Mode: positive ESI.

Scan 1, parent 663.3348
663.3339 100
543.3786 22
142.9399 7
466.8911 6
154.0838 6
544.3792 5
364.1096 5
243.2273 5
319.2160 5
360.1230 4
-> Ion formula probably C31H52KN4O9+. Another ion of the same compound would help confirm this. Estimated probability 0.74. Retention time: 2.2 min.
Peak assignments: 663.3339: precursor | 543.3786: C27H51N4O7+

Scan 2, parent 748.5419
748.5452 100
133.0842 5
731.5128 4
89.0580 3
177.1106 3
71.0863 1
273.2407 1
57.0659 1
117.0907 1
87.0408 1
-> [M+NH4]+ of C36H74O14; a weak lead is CCCCCCCCCCOCCOCCOCCOCCOCCOCCOCCOCCOCCOCCOCCOCCOCCO or something close to it. Class: Organooxygen compounds. Estimated probability 0.57. Retention time: 2.3 min.
Peak assignments: 748.5452: precursor | 731.5128: C36H75O14+ (NH3 lost) | 273.2407: C16H33O3+ | 177.1106: C8H17O4+ | 133.0842: C6H13O3+ | 117.0907: C6H13O2+ | 89.0580: C4H9O2+ | 71.0863: C5H11+
Candidates for C36H74O14 [M+NH4]+, with the chance of each: CCCCCCCCCCOCCOCCOCCOCCOCCOCCOCCOCCOCCOCCOCCOCCOCCO 0.57 | something else 0.43

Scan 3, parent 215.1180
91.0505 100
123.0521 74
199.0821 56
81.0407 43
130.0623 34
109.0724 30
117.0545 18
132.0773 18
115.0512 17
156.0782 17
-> Composition C13H15N2O+; not identified further. This scan alone may not settle the call. Some main peaks are unassigned, so the spectrum may be mixed. Retention time: 1.6 min.

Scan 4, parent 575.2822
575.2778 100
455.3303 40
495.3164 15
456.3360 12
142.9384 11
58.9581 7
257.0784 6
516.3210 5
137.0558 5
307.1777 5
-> Precursor loses HPO3 to 495.3164. Retention time: 2.2 min.

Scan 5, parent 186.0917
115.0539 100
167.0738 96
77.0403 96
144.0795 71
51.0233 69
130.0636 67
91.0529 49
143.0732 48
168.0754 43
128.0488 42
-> C12H12NO+; most likely C12H11NO as [M+H]+. No structure assigned. This scan alone may not settle the call. Estimated probability 0.75. Retention time: 1.8 min.
Peak assignments: 144.0795: C10H10N+ (C2H2O lost) | 130.0636: C9H8N+ (C3H4O lost) | 128.0488: C9H6N+ (C3H6O lost) | 115.0539: C9H7+ (C3H5NO lost) | 91.0529: C7H7+ (C5H5NO lost) | 51.0233: C4H3+

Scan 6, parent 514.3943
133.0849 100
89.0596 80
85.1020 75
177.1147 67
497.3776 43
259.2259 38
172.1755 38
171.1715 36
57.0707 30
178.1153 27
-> Ion formula probably C25H56NO9+. Estimated probability 0.75. Retention time: 2.2 min.
Peak assignments: 259.2259: C15H31O3+ | 133.0849: C6H13O3+ | 89.0596: C4H9O2+ | 85.1020: C6H13+ | 57.0707: C4H9+

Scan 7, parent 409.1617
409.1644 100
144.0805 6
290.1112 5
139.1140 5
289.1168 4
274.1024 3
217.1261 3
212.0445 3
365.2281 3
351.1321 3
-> Ion formula probably C22H26NaO6+. This scan alone may not settle the call. Retention time: 2.0 min.

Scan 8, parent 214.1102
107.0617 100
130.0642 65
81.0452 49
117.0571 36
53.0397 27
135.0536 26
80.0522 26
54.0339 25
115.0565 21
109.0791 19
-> Low-mass fragments fit 81.0452 C4H5N2+, 54.0339 C3H4N+, 53.0397 C4H5+. Retention time: 1.8 min.

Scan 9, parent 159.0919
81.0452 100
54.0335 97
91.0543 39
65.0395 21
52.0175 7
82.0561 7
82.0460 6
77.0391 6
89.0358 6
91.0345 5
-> [M+H]+ of C10H10N2; best candidate, uncertain: 5-benzyl-1H-imidazole, c1ccc(Cc2cnc[nH]2)cc1. This scan alone may not settle the call. Estimated probability 0.58. Retention time: 1.8 min.
Peak assignments: 91.0543: C7H7+ (C3H4N2 lost) | 81.0452: C4H5N2+ (C6H6 lost) | 77.0391: C6H5+ (C4H6N2 lost) | 65.0395: C5H5+ (C5H6N2 lost) | 54.0335: C3H4N+ | 52.0175: C3H2N+
Candidates for C10H10N2 [M+H]+, with the chance of each: 5-benzyl-1H-imidazole, c1ccc(Cc2cnc[nH]2)cc1 0.58 | something else 0.42

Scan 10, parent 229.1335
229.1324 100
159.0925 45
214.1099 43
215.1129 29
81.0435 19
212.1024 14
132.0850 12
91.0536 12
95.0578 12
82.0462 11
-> Composition C14H17N2O+; not identified further. This scan alone may not settle the call. Retention time: 1.9 min.

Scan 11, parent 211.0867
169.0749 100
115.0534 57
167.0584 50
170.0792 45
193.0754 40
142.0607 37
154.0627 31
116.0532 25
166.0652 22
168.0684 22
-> [M+H]+ of C13H10N2O; a weak lead is 1-acetyl beta carboline, CC(=O)c1nccc2c1[nH]c1ccccc12 or something close to it. Estimated probability 0.56. Retention time: 1.9 min.
Peak assignments: 193.0754: C13H9N2+ (H2O lost) | 169.0749: C11H9N2+ (C2H2O lost) | 167.0584: C11H7N2+ (C2H4O lost) | 166.0652: C12H8N+ (CH3NO lost) | 115.0534: C9H7+ (C4H4N2O lost)
Candidates for C13H10N2O [M+H]+, with the chance of each: 1-acetyl beta carboline, CC(=O)c1nccc2c1[nH]c1ccccc12 0.46 | 1-(1H-perimidin-2-yl)ethanone, CC(=O)C1=Nc2cccc3cccc(c23)N1 0.06 | 1-(9H-pyrido[3,4-b]indol-4-yl)ethanone, CC(=O)c1cncc2[nH]c3ccccc3c12 0.03 | something else 0.45

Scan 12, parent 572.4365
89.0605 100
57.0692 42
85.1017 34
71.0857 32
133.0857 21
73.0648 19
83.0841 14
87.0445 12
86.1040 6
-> [M+NH4]+ of C28H58O10; a weak lead is CCCCCCCCCCOCCOCCOCCOCCOCCOCCOCCOCCOCCO or something close to it. Estimated probability 0.52. Retention time: 2.3 min.
Peak assignments: 133.0857: C6H13O3+ | 89.0605: C4H9O2+ | 87.0445: C4H7O2+ | 85.1017: C6H13+ | 83.0841: C6H11+ | 73.0648: C4H9O+ | 71.0857: C5H11+ | 57.0692: C4H9+
Candidates for C28H58O10 [M+NH4]+, with the chance of each: CCCCCCCCCCOCCOCCOCCOCCOCCOCCOCCOCCOCCO 0.52 | CC(C)CCCCCCCOCCOCCOCCOCCOCCOCCOCCOCCOCCO 0.04 | something else 0.44

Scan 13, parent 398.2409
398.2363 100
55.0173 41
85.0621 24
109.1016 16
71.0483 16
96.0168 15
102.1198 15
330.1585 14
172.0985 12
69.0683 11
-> [M+Na]+ of C21H33N3O3; best candidate, uncertain: CC(C)(C)C(=O)Nc1cc(NC(=O)C(C)(C)C)cc(NC(=O)C(C)(C)C)c1. Another ion of the same compound would help confirm this. Estimated probability 0.59. Retention time: 2.1 min.
Peak assignments: 398.2363: precursor | 109.1016: C8H13+ | 71.0483: C4H7O+ | 69.0683: C5H9+ | 55.0173: C3H3O+

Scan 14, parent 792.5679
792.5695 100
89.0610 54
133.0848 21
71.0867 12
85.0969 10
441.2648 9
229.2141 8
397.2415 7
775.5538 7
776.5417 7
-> Ion formula probably C38H82NO15+. Estimated probability 0.65. Retention time: 2.3 min.
Peak assignments: 792.5695: precursor | 776.5417: C37H78NO15+ (CH4 lost) | 397.2415: C18H37O9+ | 229.2141: C14H29O2+ | 133.0848: C6H13O3+ | 89.0610: C4H9O2+ | 71.0867: C5H11+
Candidates for C38H78O15 [M+NH4]+, with the chance of each: CCCCCCCCCCOCCOCCOCCOCCOCCOCCOCCOCCOCCOCCOCCOCCOCCOCCO 0.32 | something else 0.68

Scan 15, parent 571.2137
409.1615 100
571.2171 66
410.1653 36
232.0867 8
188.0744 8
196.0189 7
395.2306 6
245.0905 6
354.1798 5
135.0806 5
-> Ion formula probably C28H36NaO11+. Estimated probability 0.59. Retention time: 1.6 min.
Peak assignments: 571.2171: precursor | 409.1615: C22H26NaO6+ | 245.0905: C16H14NaO+ | 135.0806: C9H11O+

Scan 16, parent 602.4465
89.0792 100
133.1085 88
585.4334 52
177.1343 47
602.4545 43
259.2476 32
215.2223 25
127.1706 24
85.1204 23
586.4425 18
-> Ion formula probably C29H64NO11+. This scan alone may not settle the call. Retention time: 2.2 min.

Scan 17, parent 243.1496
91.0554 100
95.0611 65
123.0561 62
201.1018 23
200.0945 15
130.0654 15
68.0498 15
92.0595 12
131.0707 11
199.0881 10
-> C15H19N2O+; most likely C15H18N2O as [M+H]+. No structure assigned. Estimated probability 0.82. Retention time: 1.8 min.
Peak assignments: 201.1018: C12H13N2O+ (C3H6 lost) | 130.0654: C9H8N+ | 123.0561: C6H7N2O+ | 95.0611: C5H7N2+ | 91.0554: C7H7+ | 68.0498: C4H6N+
Candidates for C15H18N2O [M+H]+, with the chance of each: 6-benzyl-3-(2-methylpropyl)-1H-pyrazin-2-one, CC(C)Cc1ncc(Cc2ccccc2)[nH]c1=O (in silico) 0.14 | Phileucin, CCC(C)c1ncc(Cc2ccccc2)[nH]c1=O 0.03 | something else 0.83

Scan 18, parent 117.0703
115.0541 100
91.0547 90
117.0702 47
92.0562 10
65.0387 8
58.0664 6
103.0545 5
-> Composition C9H9+; not identified further. Retention time: 1.5 min.

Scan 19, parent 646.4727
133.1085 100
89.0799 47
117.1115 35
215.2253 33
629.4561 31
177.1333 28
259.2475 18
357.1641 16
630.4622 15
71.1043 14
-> Ion formula probably C31H68NO12+. This scan alone may not settle the call. Retention time: 2.2 min.

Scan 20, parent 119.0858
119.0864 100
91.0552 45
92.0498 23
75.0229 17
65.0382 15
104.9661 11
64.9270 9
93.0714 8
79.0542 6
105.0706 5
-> Ion formula probably C9H11+. Estimated probability 0.61. Retention time: 2.1 min.
Peak assignments: 119.0864: precursor | 105.0706: C8H9+ (CH2 lost) | 91.0552: C7H7+ (C2H4 lost) | 79.0542: C6H7+ (C3H4 lost) | 65.0382: C5H5+ (C4H6 lost)

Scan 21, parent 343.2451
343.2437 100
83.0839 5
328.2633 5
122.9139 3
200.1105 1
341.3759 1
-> Composition C17H36NaO5+; not identified further. Another ion of the same compound would help confirm this. Retention time: 2.3 min.

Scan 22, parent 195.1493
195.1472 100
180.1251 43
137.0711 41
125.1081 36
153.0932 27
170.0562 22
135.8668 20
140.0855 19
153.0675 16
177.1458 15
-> Composition C11H19N2O+; not identified further. This scan alone may not settle the call. Retention time: 1.7 min.

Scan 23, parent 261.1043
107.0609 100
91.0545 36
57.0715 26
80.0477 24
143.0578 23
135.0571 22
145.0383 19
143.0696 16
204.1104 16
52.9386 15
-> Low-mass fragments fit 91.0545 C7H7+. Commonly read as 91.0545 (benzyl or tropylium), though other structures fit. Retention time: 1.7 min.

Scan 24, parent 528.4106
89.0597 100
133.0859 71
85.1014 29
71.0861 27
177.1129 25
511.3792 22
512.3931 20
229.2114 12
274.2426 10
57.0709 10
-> [M+NH4]+ of C26H54O9; a weak lead is CCCCCCCCCCOCCOCCOCCOCCOCCOCCOCCOCCO or something close to it. Estimated probability 0.68. Retention time: 2.3 min.
Peak assignments: 511.3792: C26H55O9+ (NH3 lost) | 177.1129: C8H17O4+ | 133.0859: C6H13O3+ | 89.0597: C4H9O2+ | 85.1014: C6H13+ | 71.0861: C5H11+ | 57.0709: C4H9+
Candidates for C26H54O9 [M+NH4]+, with the chance of each: CCCCCCCCCCOCCOCCOCCOCCOCCOCCOCCOCCO 0.68 | something else 0.32

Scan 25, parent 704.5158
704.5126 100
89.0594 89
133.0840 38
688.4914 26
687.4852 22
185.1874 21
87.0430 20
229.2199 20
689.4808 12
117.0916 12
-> C34H74NO13+; most likely C34H70O13 as [M+NH4]+. No structure assigned. Estimated probability 0.80. Retention time: 2.3 min.
Peak assignments: 704.5126: precursor | 687.4852: C34H71O13+ (NH3 lost) | 133.0840: C6H13O3+ | 117.0916: C6H13O2+ | 89.0594: C4H9O2+ | 87.0430: C4H7O2+
Candidates for C34H70O13 [M+NH4]+, with the chance of each: CCCCCCCCCCOCCOCCOCCOCCOCCOCCOCCOCCOCCOCCOCCOCCO 0.49 | something else 0.51

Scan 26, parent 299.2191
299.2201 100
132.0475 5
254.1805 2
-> Ion formula probably C17H31O4+. Another ion of the same compound would help confirm this. Retention time: 2.3 min.

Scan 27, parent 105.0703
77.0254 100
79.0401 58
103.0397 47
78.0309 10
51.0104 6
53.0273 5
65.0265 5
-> Ion formula probably C8H9+. This scan alone may not settle the call. Retention time: 2.0 min.

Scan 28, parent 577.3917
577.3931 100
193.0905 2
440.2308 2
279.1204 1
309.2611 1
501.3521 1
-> Ion formula probably C28H58NaO10+. Another ion of the same compound would help confirm this. Retention time: 2.3 min.

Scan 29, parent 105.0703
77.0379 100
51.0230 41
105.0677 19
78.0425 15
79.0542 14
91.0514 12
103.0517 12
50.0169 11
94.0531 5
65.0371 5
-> Composition C8H9+; not identified further. This scan alone may not settle the call. Estimated probability 0.94. Retention time: 1.5 min.
Peak assignments: 79.0542: C6H7+ (C2H2 lost) | 77.0379: C6H5+ (C2H4 lost) | 65.0371: C5H5+ (C3H4 lost) | 51.0230: C4H3+ (C4H6 lost)

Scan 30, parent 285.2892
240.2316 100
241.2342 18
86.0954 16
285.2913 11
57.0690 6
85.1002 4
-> [M+H]+ of C17H36N2O; probably N-[3-(Dimethylamino)propyl]dodecanamide, CCCCCCCCCCCC(=O)NCCCN(C)C or a near isomer. Estimated probability 0.87. Retention time: 1.9 min.
Peak assignments: 285.2913: precursor | 240.2316: C15H30NO+ (C2H7N lost) | 86.0954: C5H12N+ | 85.1002: C6H13+ | 57.0690: C4H9+
Candidates for C17H36N2O [M+H]+, with the chance of each: N-[3-(Dimethylamino)propyl]dodecanamide, CCCCCCCCCCCC(=O)NCCCN(C)C 0.87 | something else 0.13

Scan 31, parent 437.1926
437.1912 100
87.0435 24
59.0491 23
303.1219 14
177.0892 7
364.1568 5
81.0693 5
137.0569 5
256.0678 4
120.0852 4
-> Ion formula probably C24H30NaO6+. Another ion of the same compound would help confirm this. Estimated probability 0.72. Retention time: 2.1 min.
Peak assignments: 437.1912: precursor | 137.0569: C6H10NaO2+ | 87.0435: C4H7O2+ | 81.0693: C6H9+ | 59.0491: C3H7O+

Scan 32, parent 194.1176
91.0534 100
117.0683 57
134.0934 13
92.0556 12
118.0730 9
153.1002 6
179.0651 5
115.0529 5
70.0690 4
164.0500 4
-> Ion formula probably C11H16NO2+. This scan alone may not settle the call. Estimated probability 0.90. Retention time: 1.6 min.
Peak assignments: 117.0683: C9H9+ (C2H7NO2 lost) | 115.0529: C9H7+ (C2H9NO2 lost) | 91.0534: C7H7+

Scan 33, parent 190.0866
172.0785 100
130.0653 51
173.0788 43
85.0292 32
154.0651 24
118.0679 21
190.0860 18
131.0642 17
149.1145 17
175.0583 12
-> C11H12NO2+; most likely C11H11NO2 as [M+H]+. No structure assigned. Retention time: 1.7 min.

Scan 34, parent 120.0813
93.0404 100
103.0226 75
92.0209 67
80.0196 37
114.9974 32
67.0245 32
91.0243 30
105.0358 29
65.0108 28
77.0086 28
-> Ion formula probably C8H10N+. This scan alone may not settle the call. Retention time: 1.5 min.

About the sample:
Organism or sample type: Antarctic bacteria
Instrument: Agilent QTOF
Project: Genomic and metabolomic analysis of Antarctic bacteria revealed culture and elicitation conditions for the production of antimicrobial compounds
